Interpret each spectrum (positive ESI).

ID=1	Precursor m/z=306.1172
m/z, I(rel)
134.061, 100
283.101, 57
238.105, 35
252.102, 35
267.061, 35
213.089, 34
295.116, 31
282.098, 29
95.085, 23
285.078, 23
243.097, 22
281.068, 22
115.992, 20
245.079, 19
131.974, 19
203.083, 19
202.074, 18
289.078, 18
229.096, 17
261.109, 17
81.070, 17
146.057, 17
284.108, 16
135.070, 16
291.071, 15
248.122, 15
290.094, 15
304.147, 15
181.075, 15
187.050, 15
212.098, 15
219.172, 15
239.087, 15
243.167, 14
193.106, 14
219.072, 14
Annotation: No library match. No confident formula. Small ions: 95.085 C7H11+, 81.070 C6H9+. RT 4.7 min.

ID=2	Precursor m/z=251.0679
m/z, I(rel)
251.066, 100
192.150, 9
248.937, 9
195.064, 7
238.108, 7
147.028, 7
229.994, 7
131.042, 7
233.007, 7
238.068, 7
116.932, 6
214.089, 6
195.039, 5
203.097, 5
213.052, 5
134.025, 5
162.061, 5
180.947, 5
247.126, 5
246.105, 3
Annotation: The ion is C14H12NaO3+. This ion alone may not settle the call. RT 4.7 min.

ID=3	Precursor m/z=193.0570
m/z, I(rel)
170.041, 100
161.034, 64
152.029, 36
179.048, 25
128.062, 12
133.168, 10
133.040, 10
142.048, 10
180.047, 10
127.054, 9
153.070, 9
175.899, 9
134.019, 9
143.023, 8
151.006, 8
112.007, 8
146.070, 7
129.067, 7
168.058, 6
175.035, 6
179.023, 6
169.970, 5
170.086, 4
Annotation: Likely calcium adduct ion: CaC6H17O2S+. Estimated probability 0.60. RT 4.7 min.

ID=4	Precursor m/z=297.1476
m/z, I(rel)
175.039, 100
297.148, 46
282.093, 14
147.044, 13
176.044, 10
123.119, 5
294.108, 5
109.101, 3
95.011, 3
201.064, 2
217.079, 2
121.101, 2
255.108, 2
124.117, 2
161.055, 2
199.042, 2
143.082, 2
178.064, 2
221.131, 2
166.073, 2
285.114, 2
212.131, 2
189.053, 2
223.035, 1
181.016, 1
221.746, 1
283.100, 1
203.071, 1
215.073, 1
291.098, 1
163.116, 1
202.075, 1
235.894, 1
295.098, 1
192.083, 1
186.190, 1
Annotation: Ion formula probably C19H21O3+. A better scan would help confirm this. Estimated probability 0.87. RT 4.8 min.
Chance of each structure for C19H20O3 [M+H]+: CC1=CCC(C2(C)Cc3c(c4ccccc4oc3=O)O2)CC1 8% | CC1(C)C2CCC3(Cc4c(c5ccccc5oc4=O)O3)C1C2 3% | none of these 89%

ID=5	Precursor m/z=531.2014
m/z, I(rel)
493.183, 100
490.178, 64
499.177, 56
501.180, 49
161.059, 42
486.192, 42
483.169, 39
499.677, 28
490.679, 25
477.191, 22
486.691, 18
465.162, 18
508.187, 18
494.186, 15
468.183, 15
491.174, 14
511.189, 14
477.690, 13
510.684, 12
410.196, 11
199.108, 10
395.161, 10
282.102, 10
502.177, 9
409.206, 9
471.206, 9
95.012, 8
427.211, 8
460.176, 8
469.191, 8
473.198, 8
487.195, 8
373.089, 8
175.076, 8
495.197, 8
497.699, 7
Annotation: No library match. No confident formula. Small ions: 95.012 C5H3O2+. RT 4.8 min.

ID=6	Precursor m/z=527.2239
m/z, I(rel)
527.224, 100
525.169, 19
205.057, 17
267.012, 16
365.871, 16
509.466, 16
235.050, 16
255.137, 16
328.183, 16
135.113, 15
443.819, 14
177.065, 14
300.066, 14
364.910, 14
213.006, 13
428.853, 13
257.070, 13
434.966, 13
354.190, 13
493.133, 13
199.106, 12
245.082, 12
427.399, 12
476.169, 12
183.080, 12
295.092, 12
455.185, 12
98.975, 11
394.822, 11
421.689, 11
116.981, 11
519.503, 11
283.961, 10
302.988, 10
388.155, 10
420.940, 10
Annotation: Ion formula probably C27H36NaO9+. This ion alone may not settle the call. Much of the strong signal is not assigned to this ion. RT 5.1 min.

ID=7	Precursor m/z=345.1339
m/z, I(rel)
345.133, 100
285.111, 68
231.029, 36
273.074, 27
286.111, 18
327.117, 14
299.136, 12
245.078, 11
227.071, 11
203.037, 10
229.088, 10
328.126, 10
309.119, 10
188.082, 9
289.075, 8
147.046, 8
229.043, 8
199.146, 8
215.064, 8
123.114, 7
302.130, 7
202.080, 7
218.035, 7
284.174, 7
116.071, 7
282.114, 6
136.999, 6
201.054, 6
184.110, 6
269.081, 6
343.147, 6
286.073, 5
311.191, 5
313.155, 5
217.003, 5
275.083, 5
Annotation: Fragments: 285.111 C17H17O4+, 273.074 C15H13O5+, 231.029 C12H7O5+. Ion formula probably C19H21O6+. Estimated probability 0.65. RT 5.1 min.

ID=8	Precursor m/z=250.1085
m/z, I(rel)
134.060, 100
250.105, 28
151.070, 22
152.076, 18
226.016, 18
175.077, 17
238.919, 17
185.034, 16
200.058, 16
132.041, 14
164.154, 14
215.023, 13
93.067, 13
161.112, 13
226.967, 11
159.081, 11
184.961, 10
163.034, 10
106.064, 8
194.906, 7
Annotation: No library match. Candidate ion formulas, none certain: C13H16NO4+ 0.22. RT 5.1 min.

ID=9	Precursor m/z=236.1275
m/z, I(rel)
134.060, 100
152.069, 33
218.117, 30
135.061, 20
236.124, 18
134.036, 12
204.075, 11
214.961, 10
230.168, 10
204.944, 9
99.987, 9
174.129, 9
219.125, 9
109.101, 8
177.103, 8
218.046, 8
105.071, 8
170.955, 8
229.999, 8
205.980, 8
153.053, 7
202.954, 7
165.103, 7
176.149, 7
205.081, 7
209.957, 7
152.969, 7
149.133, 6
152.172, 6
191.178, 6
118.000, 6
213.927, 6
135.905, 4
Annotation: Assigned ions: 218.117 C13H16NO2+, 152.069 C8H10NO2+, 134.060 C8H8NO+, 109.101 C8H13+. C13H18NO3+; most likely C13H17NO3 as [M+H]+. No structure assigned. Estimated probability 0.77. RT 5.1 min.

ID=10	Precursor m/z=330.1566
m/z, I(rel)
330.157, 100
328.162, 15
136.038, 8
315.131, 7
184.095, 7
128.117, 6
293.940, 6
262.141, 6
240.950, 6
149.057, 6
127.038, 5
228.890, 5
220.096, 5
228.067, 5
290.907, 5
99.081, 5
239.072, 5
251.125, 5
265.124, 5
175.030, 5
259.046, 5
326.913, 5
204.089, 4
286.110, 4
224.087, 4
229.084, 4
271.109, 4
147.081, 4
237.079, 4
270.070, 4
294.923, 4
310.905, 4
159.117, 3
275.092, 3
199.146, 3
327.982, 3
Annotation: Ion formula probably C19H21N3NaO+. This ion alone may not settle the call. RT 5.2 min.

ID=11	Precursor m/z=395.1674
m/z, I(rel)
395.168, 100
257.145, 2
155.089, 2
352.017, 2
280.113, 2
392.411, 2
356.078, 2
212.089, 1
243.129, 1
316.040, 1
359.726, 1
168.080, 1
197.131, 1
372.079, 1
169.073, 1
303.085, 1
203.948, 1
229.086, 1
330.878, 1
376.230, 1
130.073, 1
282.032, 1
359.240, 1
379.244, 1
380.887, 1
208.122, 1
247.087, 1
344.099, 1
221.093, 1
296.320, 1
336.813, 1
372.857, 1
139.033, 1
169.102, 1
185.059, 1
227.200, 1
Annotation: The ion is C18H28NaO8+. This ion alone may not settle the call. RT 5.2 min.

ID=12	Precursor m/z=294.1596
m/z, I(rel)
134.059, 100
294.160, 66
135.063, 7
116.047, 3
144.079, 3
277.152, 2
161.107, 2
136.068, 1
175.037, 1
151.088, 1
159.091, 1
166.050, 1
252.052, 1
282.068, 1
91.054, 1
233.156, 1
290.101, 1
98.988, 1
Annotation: C18H20N3O+; most likely C18H19N3O as [M+H]+. No structure assigned. A better scan would help confirm this. Estimated probability 0.85. RT 5.2 min.
Chance of each structure for C18H19N3O [M+H]+: N-[2-(1H-indol-3-yl)ethyl]-2-(methylamino)benzamide, CNc1ccccc1C(=O)NCCc1c[nH]c2ccccc12 22% | none of these 78%

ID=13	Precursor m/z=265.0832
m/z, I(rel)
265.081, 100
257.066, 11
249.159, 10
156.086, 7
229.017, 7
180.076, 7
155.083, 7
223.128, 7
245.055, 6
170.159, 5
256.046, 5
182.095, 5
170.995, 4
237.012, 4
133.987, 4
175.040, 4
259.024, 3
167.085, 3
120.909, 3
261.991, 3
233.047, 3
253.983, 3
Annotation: The ion is C15H14NaO3+. This ion alone may not settle the call. RT 5.4 min.

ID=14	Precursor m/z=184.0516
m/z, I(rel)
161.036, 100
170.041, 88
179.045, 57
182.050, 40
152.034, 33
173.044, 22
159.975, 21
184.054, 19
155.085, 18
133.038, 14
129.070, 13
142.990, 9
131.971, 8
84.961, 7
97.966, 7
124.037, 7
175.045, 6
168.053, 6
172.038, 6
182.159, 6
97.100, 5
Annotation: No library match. No confident formula. RT 5.6 min.

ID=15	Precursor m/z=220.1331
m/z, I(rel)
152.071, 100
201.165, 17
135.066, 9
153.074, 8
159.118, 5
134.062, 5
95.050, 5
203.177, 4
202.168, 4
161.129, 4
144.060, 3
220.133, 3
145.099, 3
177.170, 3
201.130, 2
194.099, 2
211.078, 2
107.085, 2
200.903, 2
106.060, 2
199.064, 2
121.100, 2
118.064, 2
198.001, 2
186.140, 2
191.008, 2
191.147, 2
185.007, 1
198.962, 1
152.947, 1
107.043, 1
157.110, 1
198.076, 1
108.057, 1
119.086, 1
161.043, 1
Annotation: The ion is C13H18NO2+. A better scan would help confirm this. Estimated probability 0.93. RT 5.6 min.

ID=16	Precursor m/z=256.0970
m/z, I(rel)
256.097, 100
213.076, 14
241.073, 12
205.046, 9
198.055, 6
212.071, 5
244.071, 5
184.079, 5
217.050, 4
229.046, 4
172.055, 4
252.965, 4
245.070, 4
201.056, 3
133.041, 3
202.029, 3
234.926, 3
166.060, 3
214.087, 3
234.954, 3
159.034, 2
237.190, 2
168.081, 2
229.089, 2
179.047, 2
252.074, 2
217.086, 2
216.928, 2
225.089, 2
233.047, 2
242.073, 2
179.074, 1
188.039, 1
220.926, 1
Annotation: Fragments: 214.087 C13H12NO2+, 212.071 C13H10NO2+, 198.055 C12H8NO2+, 168.081 C12H10N+. Ion formula probably C15H14NO3+. RT 5.6 min.

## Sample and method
Sample origin: Citrus sinensis
Instrument: maXis 4G
Preparation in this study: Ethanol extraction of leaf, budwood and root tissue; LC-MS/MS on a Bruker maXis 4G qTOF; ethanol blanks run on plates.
This injection: strain: Ruby Red scion; material: Roots; extract: ethanol; health: Sick; genotype: rootstock 897 (Cleo x Flying Dragon Trifoliate); disease rating: 4.5; setting: orchard grove
Study: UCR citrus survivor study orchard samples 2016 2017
